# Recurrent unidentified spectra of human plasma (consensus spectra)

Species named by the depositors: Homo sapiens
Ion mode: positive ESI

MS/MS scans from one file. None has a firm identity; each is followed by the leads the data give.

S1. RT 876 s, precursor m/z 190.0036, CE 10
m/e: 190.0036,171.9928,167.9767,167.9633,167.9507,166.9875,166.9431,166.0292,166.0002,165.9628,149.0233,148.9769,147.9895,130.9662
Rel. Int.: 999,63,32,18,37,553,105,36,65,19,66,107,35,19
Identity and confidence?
Reads as inorganic or metal-containing ion. Estimated probability 0.80.

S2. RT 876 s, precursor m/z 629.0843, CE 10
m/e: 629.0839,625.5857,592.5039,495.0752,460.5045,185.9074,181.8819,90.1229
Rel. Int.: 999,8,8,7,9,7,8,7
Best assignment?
Reads as inorganic or metal-containing ion. Estimated probability 0.65.

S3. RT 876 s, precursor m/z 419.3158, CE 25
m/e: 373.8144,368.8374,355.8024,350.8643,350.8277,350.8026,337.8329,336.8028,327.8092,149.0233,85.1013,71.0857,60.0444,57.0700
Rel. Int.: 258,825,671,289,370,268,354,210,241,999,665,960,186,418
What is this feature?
Best ion formula, uncertain: C26H43O4+.

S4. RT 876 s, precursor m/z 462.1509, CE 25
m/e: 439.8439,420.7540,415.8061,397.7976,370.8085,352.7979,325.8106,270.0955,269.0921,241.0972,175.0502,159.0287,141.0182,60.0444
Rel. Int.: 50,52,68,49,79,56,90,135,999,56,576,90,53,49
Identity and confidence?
Best ion formula, uncertain: C21H24N3O9+. Estimated probability 0.64.
Possible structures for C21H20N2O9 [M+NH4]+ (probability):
  O=C1NC(=O)C(c2ccccc2)(c2ccc(OC3OC(C(=O)O)C(O)C(O)C3O)cc2)N1 (0.45)
  none of these (0.55)
Peak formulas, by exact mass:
  m/z 269.0921 C15H13N2O3+
  m/z 241.0972 C14H13N2O2+
  m/z 175.0502 C9H7N2O2+
  m/z 159.0287 C6H7O5+
  m/z 141.0182 C6H5O4+
  m/z 60.0444 C2H6NO+

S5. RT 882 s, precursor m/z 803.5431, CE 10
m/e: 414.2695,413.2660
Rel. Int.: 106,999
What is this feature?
Best ion formula, uncertain: C48H76NaO8+. Estimated probability 0.66.
Peak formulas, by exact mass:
  m/z 413.2660 C24H38NaO4+

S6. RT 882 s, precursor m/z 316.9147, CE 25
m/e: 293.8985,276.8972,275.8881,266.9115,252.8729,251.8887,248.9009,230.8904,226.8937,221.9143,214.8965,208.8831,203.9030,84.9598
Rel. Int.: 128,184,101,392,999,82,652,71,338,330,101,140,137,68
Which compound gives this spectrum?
Reads as inorganic or metal-containing ion. Estimated probability 0.80.

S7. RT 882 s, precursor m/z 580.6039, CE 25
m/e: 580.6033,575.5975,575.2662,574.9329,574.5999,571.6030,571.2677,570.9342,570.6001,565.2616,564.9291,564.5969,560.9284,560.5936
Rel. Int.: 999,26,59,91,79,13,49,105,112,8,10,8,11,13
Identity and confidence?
Reads as inorganic or metal-containing ion. Estimated probability 0.80.

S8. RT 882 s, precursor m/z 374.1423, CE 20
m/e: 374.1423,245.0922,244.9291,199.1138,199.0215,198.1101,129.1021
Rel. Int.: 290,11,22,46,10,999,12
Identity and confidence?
Best ion formula, uncertain: C14H25NNaO9+. Estimated probability 0.65.
Peak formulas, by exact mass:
  m/z 374.1423 C14H25NNaO9+ precursor
  m/z 198.1101 C8H17NNaO3+

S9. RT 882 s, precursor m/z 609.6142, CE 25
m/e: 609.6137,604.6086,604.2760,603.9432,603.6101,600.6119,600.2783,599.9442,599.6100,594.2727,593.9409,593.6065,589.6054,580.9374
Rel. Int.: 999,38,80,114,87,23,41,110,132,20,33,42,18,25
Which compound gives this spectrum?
Reads as inorganic or metal-containing ion. Estimated probability 0.80.

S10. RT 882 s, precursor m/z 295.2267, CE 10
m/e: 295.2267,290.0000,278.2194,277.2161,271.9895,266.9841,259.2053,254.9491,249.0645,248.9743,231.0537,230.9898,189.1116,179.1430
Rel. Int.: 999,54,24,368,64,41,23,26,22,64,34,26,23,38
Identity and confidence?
Ion C18H31O3+, likely [M+H]+ of C18H30O3; structure open. Estimated probability 0.81.
Peak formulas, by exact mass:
  m/z 295.2267 C18H31O3+ precursor
  m/z 277.2161 C18H29O2+
  m/z 259.2053 C18H27O+
  m/z 179.1430 C12H19O+

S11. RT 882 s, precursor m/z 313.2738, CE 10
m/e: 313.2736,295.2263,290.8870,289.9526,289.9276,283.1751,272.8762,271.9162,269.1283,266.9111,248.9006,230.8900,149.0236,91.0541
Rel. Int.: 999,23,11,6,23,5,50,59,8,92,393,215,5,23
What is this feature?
Best ion formula, uncertain: C19H37O3+. A better scan would help confirm this.

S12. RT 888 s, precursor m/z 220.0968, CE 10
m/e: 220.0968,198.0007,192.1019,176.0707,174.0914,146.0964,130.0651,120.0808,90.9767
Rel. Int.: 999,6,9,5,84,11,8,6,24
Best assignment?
Best ion formula, uncertain: C12H14NO3+. Estimated probability 0.70.
Peak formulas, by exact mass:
  m/z 220.0968 C12H14NO3+ precursor
  m/z 192.1019 C11H14NO2+
  m/z 176.0707 C10H10NO2+
  m/z 174.0914 C11H12NO+
  m/z 146.0964 C10H12N+
  m/z 130.0651 C9H8N+
  m/z 120.0808 C8H10N+

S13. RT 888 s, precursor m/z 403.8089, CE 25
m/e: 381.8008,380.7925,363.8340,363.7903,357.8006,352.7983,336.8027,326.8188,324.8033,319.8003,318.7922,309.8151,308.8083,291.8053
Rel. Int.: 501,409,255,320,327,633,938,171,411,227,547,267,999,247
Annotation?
Reads as inorganic or metal-containing ion. Estimated probability 0.80.

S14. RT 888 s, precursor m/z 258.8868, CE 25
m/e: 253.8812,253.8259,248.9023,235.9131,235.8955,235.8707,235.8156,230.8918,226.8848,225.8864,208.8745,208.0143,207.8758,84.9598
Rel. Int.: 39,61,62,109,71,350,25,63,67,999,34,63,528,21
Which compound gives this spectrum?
Probably not a sample metabolite as such: iron adduct ion, Fe2C4H5NO5+. Estimated probability 0.76.

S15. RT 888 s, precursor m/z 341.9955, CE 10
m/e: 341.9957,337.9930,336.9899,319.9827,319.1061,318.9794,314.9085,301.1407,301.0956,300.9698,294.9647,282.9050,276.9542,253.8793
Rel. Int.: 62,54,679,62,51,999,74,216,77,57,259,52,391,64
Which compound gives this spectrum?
Reads as inorganic or metal-containing ion. Estimated probability 0.65.

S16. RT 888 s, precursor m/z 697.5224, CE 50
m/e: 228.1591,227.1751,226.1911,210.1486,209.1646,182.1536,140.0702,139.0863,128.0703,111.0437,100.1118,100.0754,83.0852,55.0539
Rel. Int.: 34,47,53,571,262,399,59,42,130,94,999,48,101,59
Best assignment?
Tentatively NCCCCCCNC(=O)CCCCC(=O)NCCCCCCNC(=O)CCCCC(=O)NCCCCCCNC(=O)CCCCC(=O)O (C36H68N6O7, [M+H]+). Estimated probability 0.67.
Possible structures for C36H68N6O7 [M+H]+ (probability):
  NCCCCCCNC(=O)CCCCC(=O)NCCCCCCNC(=O)CCCCC(=O)NCCCCCCNC(=O)CCCCC(=O)O (0.67)
  none of these (0.33)
Peak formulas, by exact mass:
  m/z 227.1751 C12H23N2O2+
  m/z 226.1911 C12H24N3O+
  m/z 210.1486 C12H20NO2+
  m/z 209.1646 C12H21N2O+
  m/z 182.1536 C11H20NO+
  m/z 140.0702 C7H10NO2+
  m/z 139.0863 C7H11N2O+
  m/z 128.0703 C6H10NO2+
  m/z 111.0437 C6H7O2+
  m/z 100.1118 C6H14N+
  m/z 100.0754 C5H10NO+
  m/z 83.0852 C6H11+
  m/z 55.0539 C4H7+

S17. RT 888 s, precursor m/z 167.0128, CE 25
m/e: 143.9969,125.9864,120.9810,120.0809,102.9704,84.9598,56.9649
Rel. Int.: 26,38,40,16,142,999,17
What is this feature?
Reads as inorganic or metal-containing ion. Estimated probability 0.80.

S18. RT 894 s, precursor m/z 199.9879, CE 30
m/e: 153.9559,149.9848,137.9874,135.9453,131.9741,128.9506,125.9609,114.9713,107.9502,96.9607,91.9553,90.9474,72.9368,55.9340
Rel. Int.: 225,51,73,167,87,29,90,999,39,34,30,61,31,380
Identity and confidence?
Reads as inorganic or metal-containing ion. Estimated probability 0.80.

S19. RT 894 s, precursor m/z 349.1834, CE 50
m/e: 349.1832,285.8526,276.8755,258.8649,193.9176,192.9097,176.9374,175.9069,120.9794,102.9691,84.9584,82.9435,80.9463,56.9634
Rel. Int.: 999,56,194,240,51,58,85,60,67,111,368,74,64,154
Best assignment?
Best ion formula, uncertain: C14H30NaO8+. Another ion of the same compound would help confirm this. Much of the strong signal is not assigned to this ion.

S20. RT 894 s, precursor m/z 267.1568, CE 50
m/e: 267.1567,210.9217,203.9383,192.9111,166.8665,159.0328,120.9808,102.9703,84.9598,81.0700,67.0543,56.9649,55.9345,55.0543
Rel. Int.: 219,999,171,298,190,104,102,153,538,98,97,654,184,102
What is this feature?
Ion formula C13H24NaO4+; adduct and structure open. A better scan would help confirm this. Much of the strong signal is not assigned to this ion.

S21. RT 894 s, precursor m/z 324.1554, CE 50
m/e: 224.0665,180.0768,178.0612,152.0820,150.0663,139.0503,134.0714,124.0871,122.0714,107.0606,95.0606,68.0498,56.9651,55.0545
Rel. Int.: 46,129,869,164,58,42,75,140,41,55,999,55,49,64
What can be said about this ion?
Best ion formula, uncertain: C15H22N3O5+. Estimated probability 0.51.
Peak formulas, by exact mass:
  m/z 224.0665 C9H10N3O4+
  m/z 180.0768 C8H10N3O2+
  m/z 178.0612 C8H8N3O2+
  m/z 152.0820 C7H10N3O+
  m/z 150.0663 C7H8N3O+
  m/z 139.0503 C6H7N2O2+
  m/z 134.0714 C7H8N3+
  m/z 124.0871 C6H10N3+
  m/z 122.0714 C6H8N3+
  m/z 107.0606 C6H7N2+
  m/z 95.0606 C5H7N2+
  m/z 68.0498 C4H6N+
  m/z 55.0545 C4H7+

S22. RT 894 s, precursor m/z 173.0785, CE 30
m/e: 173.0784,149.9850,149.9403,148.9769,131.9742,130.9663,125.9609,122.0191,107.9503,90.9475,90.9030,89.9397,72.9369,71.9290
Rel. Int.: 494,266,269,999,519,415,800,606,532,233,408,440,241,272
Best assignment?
Best ion formula, uncertain: C6H14NaO4+. This spectrum alone may not be enough to confirm it. Much of the strong signal is not assigned to this ion.

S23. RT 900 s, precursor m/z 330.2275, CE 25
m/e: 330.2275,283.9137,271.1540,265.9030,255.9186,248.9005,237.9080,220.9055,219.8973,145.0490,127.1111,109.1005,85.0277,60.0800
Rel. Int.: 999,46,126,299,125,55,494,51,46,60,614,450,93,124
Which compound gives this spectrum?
Probably CAR 10:1;O, C17H31NO5, as [M+H]+. Estimated probability 0.76.
Peak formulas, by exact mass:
  m/z 330.2275 C17H32NO5+ precursor
  m/z 271.1540 C14H23O5+
  m/z 145.0490 C6H9O4+
  m/z 127.1111 C8H15O+
  m/z 109.1005 C8H13+
  m/z 85.0277 C4H5O2+
  m/z 60.0800 C3H10N+

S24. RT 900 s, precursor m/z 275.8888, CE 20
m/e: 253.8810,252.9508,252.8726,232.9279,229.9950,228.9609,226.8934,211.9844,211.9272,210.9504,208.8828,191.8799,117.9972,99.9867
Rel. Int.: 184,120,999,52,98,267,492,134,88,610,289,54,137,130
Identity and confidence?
Reads as inorganic or metal-containing ion. Estimated probability 0.80.

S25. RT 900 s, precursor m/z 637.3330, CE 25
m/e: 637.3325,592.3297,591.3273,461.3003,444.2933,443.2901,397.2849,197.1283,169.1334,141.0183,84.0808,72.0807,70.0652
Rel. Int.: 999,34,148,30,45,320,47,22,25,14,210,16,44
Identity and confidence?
Best ion formula, uncertain: C32H49N2O11+. Estimated probability 0.55.
Peak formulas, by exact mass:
  m/z 637.3325 C32H49N2O11+ precursor
  m/z 591.3273 C31H47N2O9+
  m/z 461.3003 C26H41N2O5+
  m/z 443.2901 C26H39N2O4+
  m/z 397.2849 C25H37N2O2+
  m/z 197.1283 C10H17N2O2+
  m/z 169.1334 C9H17N2O+
  m/z 141.0183 C6H5O4+
  m/z 84.0808 C5H10N+
  m/z 72.0807 C4H10N+
  m/z 70.0652 C4H8N+

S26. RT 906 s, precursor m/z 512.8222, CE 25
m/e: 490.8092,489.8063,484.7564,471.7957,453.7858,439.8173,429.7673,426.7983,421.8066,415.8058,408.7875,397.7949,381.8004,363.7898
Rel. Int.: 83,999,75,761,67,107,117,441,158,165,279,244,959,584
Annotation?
Reads as inorganic or metal-containing ion. Estimated probability 0.80.

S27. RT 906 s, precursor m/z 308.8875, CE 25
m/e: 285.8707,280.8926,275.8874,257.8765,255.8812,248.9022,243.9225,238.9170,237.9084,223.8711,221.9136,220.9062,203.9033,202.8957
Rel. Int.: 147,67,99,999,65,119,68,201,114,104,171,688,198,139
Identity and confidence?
Reads as inorganic or metal-containing ion. Estimated probability 0.80.

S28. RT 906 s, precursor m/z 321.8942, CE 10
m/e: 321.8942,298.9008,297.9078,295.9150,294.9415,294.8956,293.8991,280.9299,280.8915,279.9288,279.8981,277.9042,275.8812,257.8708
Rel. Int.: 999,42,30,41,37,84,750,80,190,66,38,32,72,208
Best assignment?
Reads as inorganic or metal-containing ion. Estimated probability 0.80.

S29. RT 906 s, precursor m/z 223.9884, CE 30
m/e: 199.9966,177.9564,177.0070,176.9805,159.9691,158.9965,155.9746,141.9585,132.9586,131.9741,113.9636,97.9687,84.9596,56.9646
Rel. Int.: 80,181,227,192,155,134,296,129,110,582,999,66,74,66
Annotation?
Reads as inorganic or metal-containing ion. Estimated probability 0.80.
